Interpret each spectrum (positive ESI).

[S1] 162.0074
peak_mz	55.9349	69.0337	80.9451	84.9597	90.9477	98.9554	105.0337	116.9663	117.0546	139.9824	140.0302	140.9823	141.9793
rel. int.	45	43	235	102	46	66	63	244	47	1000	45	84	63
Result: Likely inorganic or metal-containing ion. Confidence 0.80. RT = 6 s

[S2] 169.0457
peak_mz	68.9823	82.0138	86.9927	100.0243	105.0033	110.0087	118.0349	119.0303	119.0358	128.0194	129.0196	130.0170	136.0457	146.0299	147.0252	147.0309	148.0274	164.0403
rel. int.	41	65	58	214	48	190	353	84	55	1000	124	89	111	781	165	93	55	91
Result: Reads as magnesium adduct ion (MgC5H9N2O3+). A better scan would help confirm this. Confidence 0.91. RT = 12 s

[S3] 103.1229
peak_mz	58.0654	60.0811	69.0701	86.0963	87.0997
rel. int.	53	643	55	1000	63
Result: Tentatively Cadaverine, NCCCCCN (C5H14N2, [M+H]+). Likely class: Organonitrogen compounds. Confidence 0.68. RT = 14 s.
Candidates for C5H14N2 [M+H]+, with the chance of each: Cadaverine, NCCCCCN: 68% | none of these: 32%
Peaks: 58.0654: C3H8N+ | 60.0811: C3H10N+ | 86.0963: C5H12N+

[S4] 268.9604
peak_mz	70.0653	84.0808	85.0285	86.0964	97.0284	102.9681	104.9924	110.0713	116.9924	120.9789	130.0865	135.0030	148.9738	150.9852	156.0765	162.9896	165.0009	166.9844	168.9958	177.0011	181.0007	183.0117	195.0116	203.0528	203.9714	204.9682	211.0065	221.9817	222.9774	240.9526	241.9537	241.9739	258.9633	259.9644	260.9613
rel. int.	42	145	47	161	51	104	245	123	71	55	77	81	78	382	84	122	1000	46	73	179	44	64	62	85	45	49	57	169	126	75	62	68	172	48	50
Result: Best ion formula, uncertain: C9H6N2O2PS2+. A better scan would help confirm this. RT = 14 s

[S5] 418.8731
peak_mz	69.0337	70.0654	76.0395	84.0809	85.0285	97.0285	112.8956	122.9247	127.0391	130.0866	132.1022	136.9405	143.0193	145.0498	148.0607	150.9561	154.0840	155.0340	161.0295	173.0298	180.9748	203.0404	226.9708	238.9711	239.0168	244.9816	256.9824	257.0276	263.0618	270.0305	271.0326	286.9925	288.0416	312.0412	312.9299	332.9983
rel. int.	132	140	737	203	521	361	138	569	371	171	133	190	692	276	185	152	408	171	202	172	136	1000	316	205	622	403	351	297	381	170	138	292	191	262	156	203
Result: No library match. No confident formula. Small ions: 155.0340 C7H7O4+, 148.0607 C5H10NO4+, 145.0498 C6H9O4+, 132.1022 C6H14NO2+, 130.0866 C6H12NO2+, 127.0391 C6H7O3+, 97.0285 C5H5O2+, 85.0285 C4H5O2+, 84.0809 C5H10N+, 76.0395 C2H6NO2+, 70.0654 C4H8N+, 69.0337 C4H5O+. RT = 14 s

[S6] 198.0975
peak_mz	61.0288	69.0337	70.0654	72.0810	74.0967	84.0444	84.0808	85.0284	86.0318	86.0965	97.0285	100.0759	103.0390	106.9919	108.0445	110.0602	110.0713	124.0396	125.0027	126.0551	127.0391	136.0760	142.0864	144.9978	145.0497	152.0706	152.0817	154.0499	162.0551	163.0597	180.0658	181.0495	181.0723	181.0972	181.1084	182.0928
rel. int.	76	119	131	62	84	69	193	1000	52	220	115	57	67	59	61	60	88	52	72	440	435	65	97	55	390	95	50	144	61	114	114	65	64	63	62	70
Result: Best ion formula, uncertain: C6H16NO6+. Confidence 0.84. RT = 18 s.
Peaks: 61.0288: C2H5O2+ | 69.0337: C4H5O+ | 70.0654: C4H8N+ | 72.0810: C4H10N+ | 74.0967: C4H12N+ | 84.0444: C4H6NO+ | 84.0808: C5H10N+ | 85.0284: C4H5O2+ | 86.0965: C5H12N+ | 97.0285: C5H5O2+ | 100.0759: C5H10NO+ | 103.0390: C4H7O3+ | 108.0445: C6H6NO+ | 126.0551: C6H8NO2+ | 127.0391: C6H7O3+ | 145.0497: C6H9O4+ | 163.0597: C6H11O5+

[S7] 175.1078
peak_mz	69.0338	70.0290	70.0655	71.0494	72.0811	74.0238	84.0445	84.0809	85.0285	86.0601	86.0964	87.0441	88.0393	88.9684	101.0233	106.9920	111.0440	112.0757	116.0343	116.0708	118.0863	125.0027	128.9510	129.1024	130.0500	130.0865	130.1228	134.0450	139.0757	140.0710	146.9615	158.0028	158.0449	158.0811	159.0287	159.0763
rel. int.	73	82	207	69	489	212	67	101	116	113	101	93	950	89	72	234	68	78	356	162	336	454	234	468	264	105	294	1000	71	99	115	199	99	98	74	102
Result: Likely formula C7H14N2O3 ([M+H]+, ion C7H15N2O3+). Likely class: Carboxylic acids and derivatives. Confidence 0.82. RT = 23 s.
Peaks: 69.0338: C4H5O+ | 70.0290: C3H4NO+ | 70.0655: C4H8N+ | 71.0494: C4H7O+ | 72.0811: C4H10N+ | 74.0238: C2H4NO2+ | 84.0445: C4H6NO+ | 84.0809: C5H10N+ | 85.0285: C4H5O2+ | 86.0601: C4H8NO+ | 86.0964: C5H12N+ | 87.0441: C4H7O2+ | 88.0393: C3H6NO2+ | 101.0233: C4H5O3+ | 111.0440: C6H7O2+ | 112.0757: C6H10NO+ | 116.0343: C4H6NO3+ | 116.0708: C5H10NO2+ | 118.0863: C5H12NO2+ | 129.1024: C6H13N2O+ | 130.0500: C5H8NO3+ | 130.0865: C6H12NO2+ | 140.0710: C7H10NO2+ | 158.0811: C7H12NO3+ | 159.0763: C6H11N2O3+

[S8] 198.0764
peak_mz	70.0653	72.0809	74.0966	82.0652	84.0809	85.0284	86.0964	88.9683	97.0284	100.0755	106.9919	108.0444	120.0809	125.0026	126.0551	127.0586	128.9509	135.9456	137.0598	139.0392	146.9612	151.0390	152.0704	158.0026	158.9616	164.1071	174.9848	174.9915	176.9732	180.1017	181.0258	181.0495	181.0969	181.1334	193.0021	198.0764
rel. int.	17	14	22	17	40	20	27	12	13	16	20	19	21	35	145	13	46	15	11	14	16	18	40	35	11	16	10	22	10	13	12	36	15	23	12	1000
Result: Likely formula C9H11NO4 ([M+H]+, ion C9H12NO4+). A better scan would help confirm this. Confidence 0.77. RT = 24 s.
Peaks: 70.0653: C4H8N+ | 82.0652: C5H8N+ | 84.0809: C5H10N+ | 85.0284: C4H5O2+ | 97.0284: C5H5O2+ | 100.0755: C5H10NO+ | 108.0444: C6H6NO+ | 120.0809: C8H10N+ | 126.0551: C6H8NO2+ | 137.0598: C8H9O2+ | 139.0392: C7H7O3+ | 151.0390: C8H7O3+ | 152.0704: C8H10NO2+ | 181.0495: C9H9O4+ | 198.0764: C9H12NO4+ precursor

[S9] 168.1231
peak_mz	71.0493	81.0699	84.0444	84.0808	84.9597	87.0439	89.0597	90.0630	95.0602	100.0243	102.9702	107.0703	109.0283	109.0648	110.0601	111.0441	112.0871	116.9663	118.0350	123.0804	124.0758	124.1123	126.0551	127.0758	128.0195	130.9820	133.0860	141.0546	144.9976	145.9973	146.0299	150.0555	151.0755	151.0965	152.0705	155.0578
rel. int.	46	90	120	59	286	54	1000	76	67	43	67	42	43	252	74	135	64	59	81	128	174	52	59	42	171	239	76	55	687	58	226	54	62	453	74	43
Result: Tentatively Triethylene glycol, OCCOCCOCCO (C6H14O4, [M+NH4]+). Much of the strong signal is not assigned to this ion. RT = 25 s

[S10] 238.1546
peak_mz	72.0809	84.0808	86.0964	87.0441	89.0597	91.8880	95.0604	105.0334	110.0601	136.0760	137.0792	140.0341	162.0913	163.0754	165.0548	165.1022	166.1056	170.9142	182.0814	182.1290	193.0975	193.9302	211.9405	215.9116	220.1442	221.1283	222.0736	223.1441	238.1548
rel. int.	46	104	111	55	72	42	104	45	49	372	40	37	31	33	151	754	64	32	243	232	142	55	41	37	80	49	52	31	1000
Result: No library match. No confident formula. Neutral losses: H2O to 220.1442, C2H7N to 193.0975. Small ions: 165.1022 C9H13N2O+, 136.0760 C8H10NO+, 110.0601 C6H8NO+, 95.0604 C5H7N2+, 89.0597 C4H9O2+, 87.0441 C4H7O2+, 86.0964 C5H12N+, 84.0808 C5H10N+, 72.0809 C4H10N+. RT = 26 s

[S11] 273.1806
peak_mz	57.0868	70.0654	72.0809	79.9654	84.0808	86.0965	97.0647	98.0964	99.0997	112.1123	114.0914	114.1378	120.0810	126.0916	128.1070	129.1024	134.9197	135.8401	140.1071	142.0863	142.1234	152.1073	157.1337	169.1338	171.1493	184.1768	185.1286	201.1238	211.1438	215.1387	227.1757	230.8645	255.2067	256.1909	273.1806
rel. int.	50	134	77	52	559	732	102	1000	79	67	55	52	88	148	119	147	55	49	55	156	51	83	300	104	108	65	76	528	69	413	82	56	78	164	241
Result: Likely formula C13H24N2O4 ([M+H]+, ion C13H25N2O4+). Confidence 0.83. RT = 30 s.
Peaks: 70.0654: C4H8N+ | 72.0809: C4H10N+ | 84.0808: C5H10N+ | 86.0965: C5H12N+ | 97.0647: C6H9O+ | 98.0964: C6H12N+ | 112.1123: C7H14N+ | 114.0914: C6H12NO+ | 120.0810: C8H10N+ | 126.0916: C7H12NO+ | 128.1070: C7H14NO+ | 129.1024: C6H13N2O+ | 140.1071: C8H14NO+ | 142.0863: C7H12NO2+ | 142.1234: C8H16NO+ | 152.1073: C9H14NO+ | 157.1337: C8H17N2O+ | 169.1338: C9H17N2O+ | 171.1493: C9H19N2O+ | 185.1286: C9H17N2O2+ | 201.1238: C9H17N2O3+ | 211.1438: C11H19N2O2+ | 215.1387: C10H19N2O3+ | 227.1757: C12H23N2O2+ | 273.1806: C13H25N2O4+ precursor

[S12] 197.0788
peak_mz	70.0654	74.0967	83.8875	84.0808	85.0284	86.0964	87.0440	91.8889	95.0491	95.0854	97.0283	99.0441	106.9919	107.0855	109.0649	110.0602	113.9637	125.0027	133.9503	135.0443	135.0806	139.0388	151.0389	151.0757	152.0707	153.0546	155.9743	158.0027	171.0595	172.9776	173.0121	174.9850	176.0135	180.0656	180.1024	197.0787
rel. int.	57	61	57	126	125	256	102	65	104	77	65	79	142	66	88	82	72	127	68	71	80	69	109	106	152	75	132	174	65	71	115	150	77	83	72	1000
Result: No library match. No confident formula. Small ions: 153.0546 C8H9O3+, 152.0707 C8H10NO2+, 139.0388 C7H7O3+, 99.0441 C5H7O2+, 97.0283 C5H5O2+, 95.0854 C7H11+, 87.0440 C4H7O2+, 85.0284 C4H5O2+. RT = 31 s

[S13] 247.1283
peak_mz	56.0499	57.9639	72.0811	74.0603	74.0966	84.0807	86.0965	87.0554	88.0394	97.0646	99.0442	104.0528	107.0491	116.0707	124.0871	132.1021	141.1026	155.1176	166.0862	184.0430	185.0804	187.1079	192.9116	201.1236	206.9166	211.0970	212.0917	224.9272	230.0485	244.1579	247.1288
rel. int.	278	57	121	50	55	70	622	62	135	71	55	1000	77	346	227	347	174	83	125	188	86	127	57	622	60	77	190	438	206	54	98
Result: Composition C10H19N2O5+; not identified further. Likely class: Carboxylic acids and derivatives. Confidence 1.00. RT = 36 s.
Peaks: 56.0499: C3H6N+ | 72.0811: C4H10N+ | 74.0603: C3H8NO+ | 74.0966: C4H12N+ | 84.0807: C5H10N+ | 86.0965: C5H12N+ | 87.0554: C3H7N2O+ | 88.0394: C3H6NO2+ | 97.0646: C6H9O+ | 99.0442: C5H7O2+ | 107.0491: C7H7O+ | 116.0707: C5H10NO2+ | 132.1021: C6H14NO2+ | 141.1026: C7H13N2O+ | 155.1176: C8H15N2O+ | 166.0862: C9H12NO2+ | 185.0804: C9H13O4+ | 187.1079: C8H15N2O3+ | 201.1236: C9H17N2O3+ | 212.0917: C10H14NO4+ | 247.1288: C10H19N2O5+ precursor

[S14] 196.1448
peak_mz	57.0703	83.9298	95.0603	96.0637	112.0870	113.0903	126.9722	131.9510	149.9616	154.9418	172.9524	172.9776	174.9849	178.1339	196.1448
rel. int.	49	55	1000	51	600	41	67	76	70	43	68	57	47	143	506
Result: Likely formula C10H17N3O ([M+H]+, ion C10H18N3O+). A better scan would help confirm this. Confidence 0.91. RT = 40 s.
Peaks: 57.0703: C4H9+ | 95.0603: C5H7N2+ | 112.0870: C5H10N3+ | 178.1339: C10H16N3+ | 196.1448: C10H18N3O+ precursor

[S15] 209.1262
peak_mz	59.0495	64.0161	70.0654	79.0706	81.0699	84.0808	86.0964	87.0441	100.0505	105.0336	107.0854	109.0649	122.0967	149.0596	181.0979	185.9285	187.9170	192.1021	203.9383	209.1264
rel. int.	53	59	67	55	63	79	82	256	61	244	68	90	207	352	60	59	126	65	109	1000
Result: Likely formula C9H18N2O2 ([M+Na]+, ion C9H18N2NaO2+). This ion alone may not settle the call. Confidence 0.77. RT = 44 s.
Peaks: 59.0495: C3H7O+ | 64.0161: C2H3NNa+ | 70.0654: C4H8N+ | 81.0699: C6H9+ | 84.0808: C5H10N+ | 86.0964: C5H12N+ | 87.0441: C4H7O2+ | 105.0336: C7H5O+ | 107.0854: C8H11+ | 109.0649: C7H9O+ | 122.0967: C8H12N+ | 209.1264: C9H18N2NaO2+ precursor

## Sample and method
Sample origin: Homo sapiens
MS platform: Q Exactive
Preparation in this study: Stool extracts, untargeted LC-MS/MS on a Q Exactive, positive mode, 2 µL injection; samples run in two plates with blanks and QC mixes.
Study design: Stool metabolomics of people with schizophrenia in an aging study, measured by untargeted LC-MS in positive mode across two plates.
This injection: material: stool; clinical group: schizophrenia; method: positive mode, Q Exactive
Project: Schizophrenia and aging study
